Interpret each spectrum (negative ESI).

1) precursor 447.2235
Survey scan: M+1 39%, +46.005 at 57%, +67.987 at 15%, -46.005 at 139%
59.014:100[C2H3O2-] 70.927:29 79.555:33 104.785:36
Annotation: The ion is C21H35O10-. This scan alone may not settle the call. Estimated probability 0.94. tR 15.4 min. Collision energy 30.

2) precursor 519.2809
59.014:100[C2H3O2-] 99.045:46[C5H7O2-] 142.154:47 378.843:45
Annotation: Ion formula probably C25H43O11-. Estimated probability 0.78. The spectrum may be mixed. tR 15.4 min. Collision energy 30.

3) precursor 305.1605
57.035:21[C3H5O-] 59.014:100[C2H3O2-] 80.044:23 113.061:29[C6H9O2-] 132.970:19 191.162:20
Annotation: Ion formula probably C14H25O7-. Estimated probability 0.57. The spectrum may be mixed. tR 15.4 min. Collision energy 30.

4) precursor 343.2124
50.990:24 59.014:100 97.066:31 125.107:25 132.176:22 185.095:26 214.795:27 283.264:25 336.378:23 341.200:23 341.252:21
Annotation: Ion formula probably C18H31O6-. The spectrum may be mixed. tR 15.4 min. Collision energy 30.

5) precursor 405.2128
59.014:100[C2H3O2-] 99.045:18[C5H7O2-] 115.120:22 176.845:20
Annotation: Ion formula probably C19H33O9-. Estimated probability 0.72. The spectrum may be mixed. tR 15.4 min. Collision energy 30.

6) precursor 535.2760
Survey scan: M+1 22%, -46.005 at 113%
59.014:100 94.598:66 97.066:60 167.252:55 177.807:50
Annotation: Ion formula probably C25H43O12-. This ion alone may not settle the call. Some main peaks are unassigned, so the spectrum may be mixed. tR 15.4 min. Collision energy 30.

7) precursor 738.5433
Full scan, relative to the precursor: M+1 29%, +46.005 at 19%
180.796:2 277.217:100[C18H29O2-] 460.320:6[C24H47NO5P-] 478.331:10[C24H49NO6P-] 738.550:10[C42H77NO7P- (precursor)]
Annotation: Ion formula probably C42H77NO7P-. tR 15.5 min. Collision energy 30.

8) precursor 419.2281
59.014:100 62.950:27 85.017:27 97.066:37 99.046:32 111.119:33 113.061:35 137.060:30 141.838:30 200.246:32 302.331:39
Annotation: Ion formula probably C20H35O9-. The spectrum may be mixed. tR 15.5 min. Collision energy 30.

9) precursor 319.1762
59.014:100[C2H3O2-] 119.070:24
Annotation: Ion formula probably C15H27O7-. This scan alone may not settle the call. Estimated probability 0.89. The spectrum may be mixed. tR 15.5 min. Collision energy 30.

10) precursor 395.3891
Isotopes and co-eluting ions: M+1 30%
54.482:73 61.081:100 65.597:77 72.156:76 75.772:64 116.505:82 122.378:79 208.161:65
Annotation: Ion formula probably C26H51O2-. This scan alone may not settle the call. Some main peaks are unassigned, so the spectrum may be mixed. tR 15.5 min. Collision energy 30.

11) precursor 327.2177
59.014:100[C2H3O2-] 65.238:33 309.245:38
Annotation: Ion formula probably C18H31O5-. This ion alone may not settle the call. Estimated probability 0.88. The spectrum may be mixed. tR 15.5 min. Collision energy 30.

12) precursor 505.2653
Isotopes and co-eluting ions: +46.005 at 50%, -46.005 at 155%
59.014:100[C2H3O2-] 169.051:69[C8H9O4-] 185.031:65[C4H9O8-] 230.234:76
Annotation: Ion formula probably C24H41O11-. This ion alone may not settle the call. Estimated probability 0.61. tR 15.5 min. Collision energy 30.

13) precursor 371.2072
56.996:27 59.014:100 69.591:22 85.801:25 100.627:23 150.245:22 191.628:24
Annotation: The ion is C19H31O7-. Some main peaks are unassigned, so the spectrum may be mixed. The spectrum may be mixed. tR 15.5 min. Collision energy 30.

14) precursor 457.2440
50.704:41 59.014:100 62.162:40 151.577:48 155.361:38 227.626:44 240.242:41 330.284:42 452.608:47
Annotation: Ion formula probably C23H37O9-. This scan alone may not settle the call. Some main peaks are unassigned, so the spectrum may be mixed. The spectrum may be mixed. tR 15.5 min. Collision energy 30.

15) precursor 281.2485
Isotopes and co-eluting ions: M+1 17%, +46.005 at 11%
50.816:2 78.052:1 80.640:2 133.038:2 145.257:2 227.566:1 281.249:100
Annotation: The ion is C18H33O2-. This scan alone may not settle the call. tR 15.5 min. Collision energy 30.

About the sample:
Sample origin: Caenorhabditis elegans
Instrument: Thermo Orbitrap ID-X Tribrid
Study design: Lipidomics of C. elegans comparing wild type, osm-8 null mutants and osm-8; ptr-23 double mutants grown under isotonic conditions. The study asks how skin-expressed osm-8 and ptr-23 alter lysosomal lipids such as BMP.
Method: negative mode lipidomics, C18
Genotype: wild type
Time: day 1 adult
Medium: NGM plates with OP50, 51 mM NaCl
Material: whole worms (day 1 adults)
Project: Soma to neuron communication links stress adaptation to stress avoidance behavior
